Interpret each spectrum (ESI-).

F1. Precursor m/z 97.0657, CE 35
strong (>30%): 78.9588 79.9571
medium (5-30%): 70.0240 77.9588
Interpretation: Best ion formula, uncertain: C6H9O-. Possibly formed in the source. Much of the strong signal is not assigned to this ion. The spectrum may be mixed. tR 5.1 min.

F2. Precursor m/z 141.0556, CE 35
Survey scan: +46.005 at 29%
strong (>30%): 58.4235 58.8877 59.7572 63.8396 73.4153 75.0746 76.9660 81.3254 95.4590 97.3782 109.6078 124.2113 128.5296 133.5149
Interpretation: Best ion formula, uncertain: C7H9O3-. This scan alone may not settle the call. Much of the strong signal is not assigned to this ion. tR 5.1 min.

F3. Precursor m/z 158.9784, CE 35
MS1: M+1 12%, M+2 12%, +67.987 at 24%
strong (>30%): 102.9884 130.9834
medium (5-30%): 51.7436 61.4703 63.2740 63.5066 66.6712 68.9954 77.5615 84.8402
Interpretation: Probably not a sample metabolite as such: magnesium adduct ion, MgC3H3O6-. This scan alone may not settle the call. tR 5.1 min.

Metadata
Organism: Vibrio cholerae
MS platform: Thermo Fusion Orbitrap
Sample metadata: strain: N16961 background; method: rp neg; material: bacterial cells; factor: mutanat; sample source: Bacterial origin
Project: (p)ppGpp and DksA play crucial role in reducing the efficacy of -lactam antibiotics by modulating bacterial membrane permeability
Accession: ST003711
